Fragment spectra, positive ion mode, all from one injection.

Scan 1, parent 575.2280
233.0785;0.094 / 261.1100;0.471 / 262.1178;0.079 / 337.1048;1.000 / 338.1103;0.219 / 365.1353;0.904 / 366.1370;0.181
Likely formula C31H36O9 ([M+Na]+, ion C31H36NaO9+). tR 269 s.

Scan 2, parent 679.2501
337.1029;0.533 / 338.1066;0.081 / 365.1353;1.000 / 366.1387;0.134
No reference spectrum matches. Tentative formulas, best first: C29H43O18+ 0.10. tR 293 s.

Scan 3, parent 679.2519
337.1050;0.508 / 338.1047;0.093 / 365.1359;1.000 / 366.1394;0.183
Likely formula C19H20O5 ([2M+Na]+, ion C38H40NaO10+). Another ion of the same compound would help confirm this. tR 387 s.

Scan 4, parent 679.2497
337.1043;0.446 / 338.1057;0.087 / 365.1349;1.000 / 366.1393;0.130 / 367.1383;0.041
Likely formula C19H20O5 ([2M+Na]+, ion C38H40NaO10+). Another ion of the same compound would help confirm this. tR 389 s.

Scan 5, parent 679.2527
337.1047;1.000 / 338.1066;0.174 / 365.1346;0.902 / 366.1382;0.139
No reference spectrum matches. Tentative formulas, best first: C40H39O10+ 0.16. tR 397 s.

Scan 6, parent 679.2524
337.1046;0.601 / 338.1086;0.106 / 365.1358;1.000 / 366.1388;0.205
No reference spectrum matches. Tentative formulas, best first: C40H39O10+ 0.20. tR 405 s.

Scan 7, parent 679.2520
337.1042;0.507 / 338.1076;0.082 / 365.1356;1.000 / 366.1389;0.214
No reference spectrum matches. Tentative formulas, best first: C40H39O10+ 0.15. tR 406 s.

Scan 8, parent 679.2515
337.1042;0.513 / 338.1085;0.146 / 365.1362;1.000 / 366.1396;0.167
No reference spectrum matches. Tentative formulas, best first: C40H39O10+ 0.13. tR 437 s.

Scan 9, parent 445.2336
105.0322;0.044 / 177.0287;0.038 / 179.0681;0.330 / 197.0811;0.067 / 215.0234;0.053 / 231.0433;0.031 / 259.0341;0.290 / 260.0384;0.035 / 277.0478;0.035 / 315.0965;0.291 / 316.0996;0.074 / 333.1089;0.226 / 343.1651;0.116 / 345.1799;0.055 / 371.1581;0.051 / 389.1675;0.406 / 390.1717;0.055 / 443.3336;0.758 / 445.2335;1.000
Tentative composition C20H39NaO7P+. tR 450 s.
Fragment ions: 177.0287 C4H11NaO4P+ | 179.0681 C8H12NaO3+ | 259.0341 C8H13NaO6P+ | 277.0478 C8H15NaO7P+ | 315.0965 C12H21NaO6P+ | 333.1089 C12H23NaO7P+ | 371.1581 C16H29NaO6P+ (C4H10O lost) | 389.1675 C16H31NaO7P+ (C4H8 lost) | 445.2335 C20H39NaO7P+ precursor

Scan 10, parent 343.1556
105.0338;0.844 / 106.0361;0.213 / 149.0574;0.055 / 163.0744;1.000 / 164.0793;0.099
[M+H]+ of C20H22O5; best candidate, uncertain: Di(propylene glycol) dibenzoate, CC(COCC(C)OC(=O)c1ccccc1)OC(=O)c1ccccc1. Likely class: Benzene and substituted derivatives. tR 462 s.
Candidates for C20H22O5 [M+H]+, with the chance of each: Di(propylene glycol) dibenzoate, CC(COCC(C)OC(=O)c1ccccc1)OC(=O)c1ccccc1, p=0.61 | 2-(2-benzoyloxypropoxy)propyl benzoate, CC(COC(=O)c1ccccc1)OCC(C)OC(=O)c1ccccc1, p=0.11 | 3-(3-benzoyloxypropoxy)propyl benzoate, O=C(OCCCOCCCOC(=O)c1ccccc1)c1ccccc1, p=0.10 | 2-(1-benzoyloxypropan-2-yloxy)propyl benzoate, CC(COC(=O)c1ccccc1)OC(C)COC(=O)c1ccccc1, p=0.09 | not listed, p=0.09
Fragment ions: 105.0338 C7H5O+ | 163.0744 C10H11O2+

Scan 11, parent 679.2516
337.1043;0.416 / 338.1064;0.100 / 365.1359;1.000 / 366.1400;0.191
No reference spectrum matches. Tentative formulas, best first: C40H39O10+ 0.13. tR 499 s.

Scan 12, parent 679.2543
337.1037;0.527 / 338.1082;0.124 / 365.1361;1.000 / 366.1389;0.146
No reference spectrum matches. Tentative formulas, best first: C40H39O10+ 0.14. tR 533 s.

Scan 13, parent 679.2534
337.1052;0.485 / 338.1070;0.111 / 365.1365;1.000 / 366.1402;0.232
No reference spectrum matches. Tentative formulas, best first: C40H39O10+ 0.15. tR 565 s.

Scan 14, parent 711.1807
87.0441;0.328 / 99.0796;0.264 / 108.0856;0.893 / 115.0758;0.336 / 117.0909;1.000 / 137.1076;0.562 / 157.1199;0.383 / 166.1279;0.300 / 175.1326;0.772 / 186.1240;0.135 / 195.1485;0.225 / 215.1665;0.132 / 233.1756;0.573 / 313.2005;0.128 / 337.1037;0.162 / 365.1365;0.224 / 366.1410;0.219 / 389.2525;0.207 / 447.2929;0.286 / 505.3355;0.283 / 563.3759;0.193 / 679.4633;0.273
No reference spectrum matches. No formula scored well. Fragments with one fitting formula: 87.0441 C4H7O2+. tR 571 s.

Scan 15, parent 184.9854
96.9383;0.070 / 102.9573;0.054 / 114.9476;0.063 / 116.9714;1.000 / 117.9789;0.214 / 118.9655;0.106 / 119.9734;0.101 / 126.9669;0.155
Likely inorganic or metal-containing ion. tR 582 s.

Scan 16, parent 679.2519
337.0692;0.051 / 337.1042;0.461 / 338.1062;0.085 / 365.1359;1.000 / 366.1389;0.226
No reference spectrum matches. Tentative formulas, best first: C40H39O10+ 0.12. tR 596 s.

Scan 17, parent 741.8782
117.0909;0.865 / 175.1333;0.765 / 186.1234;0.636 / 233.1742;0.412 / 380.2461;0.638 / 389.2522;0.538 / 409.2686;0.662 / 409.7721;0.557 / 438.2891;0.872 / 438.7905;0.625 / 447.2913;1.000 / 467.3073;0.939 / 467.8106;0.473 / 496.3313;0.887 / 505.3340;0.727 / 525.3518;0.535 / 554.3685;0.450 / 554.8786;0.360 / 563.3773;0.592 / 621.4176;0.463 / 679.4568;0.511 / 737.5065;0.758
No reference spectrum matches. No formula scored well. tR 606 s.

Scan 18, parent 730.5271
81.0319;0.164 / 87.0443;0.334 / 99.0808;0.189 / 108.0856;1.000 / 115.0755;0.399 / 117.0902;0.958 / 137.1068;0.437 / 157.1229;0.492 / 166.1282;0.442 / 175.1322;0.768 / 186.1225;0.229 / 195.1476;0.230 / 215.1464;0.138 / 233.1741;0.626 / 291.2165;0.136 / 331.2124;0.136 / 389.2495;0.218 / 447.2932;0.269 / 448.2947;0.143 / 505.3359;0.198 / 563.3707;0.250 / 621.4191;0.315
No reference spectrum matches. No formula scored well. Fragments with one fitting formula: 87.0443 C4H7O2+. tR 609 s.

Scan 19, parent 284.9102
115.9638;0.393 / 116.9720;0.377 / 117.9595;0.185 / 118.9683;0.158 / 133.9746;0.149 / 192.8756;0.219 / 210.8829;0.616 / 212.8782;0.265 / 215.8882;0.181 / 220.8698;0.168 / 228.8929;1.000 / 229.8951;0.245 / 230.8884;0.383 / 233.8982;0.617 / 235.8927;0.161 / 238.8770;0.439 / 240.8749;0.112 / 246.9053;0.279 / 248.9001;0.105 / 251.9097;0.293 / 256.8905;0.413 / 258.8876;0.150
Likely inorganic or metal-containing ion. tR 625 s.

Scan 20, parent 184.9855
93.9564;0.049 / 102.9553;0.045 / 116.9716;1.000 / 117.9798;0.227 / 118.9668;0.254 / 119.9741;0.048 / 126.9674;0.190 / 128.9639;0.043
Likely inorganic or metal-containing ion. tR 631 s.

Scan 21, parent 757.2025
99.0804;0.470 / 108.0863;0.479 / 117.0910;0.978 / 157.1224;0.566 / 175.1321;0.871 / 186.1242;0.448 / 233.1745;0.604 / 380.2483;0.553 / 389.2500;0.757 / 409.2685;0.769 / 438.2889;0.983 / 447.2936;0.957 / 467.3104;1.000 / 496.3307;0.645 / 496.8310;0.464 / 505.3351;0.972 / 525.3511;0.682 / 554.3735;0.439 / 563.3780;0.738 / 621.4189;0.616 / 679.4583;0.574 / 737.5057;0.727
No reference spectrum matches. No formula scored well. tR 651 s.

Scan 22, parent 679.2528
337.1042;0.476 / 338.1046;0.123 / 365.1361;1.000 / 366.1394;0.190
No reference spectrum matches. Tentative formulas, best first: C33H44O13P+ 0.17. tR 663 s.

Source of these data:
Source: Homo sapiens
Acquired on: maXis
Preparation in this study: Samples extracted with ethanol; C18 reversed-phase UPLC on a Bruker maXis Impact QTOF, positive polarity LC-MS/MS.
This injection: clinical group: healthy late preterm infant; material: oral cavity swab; method: C18 RP-UPLC maXis Impact positive mode
Repository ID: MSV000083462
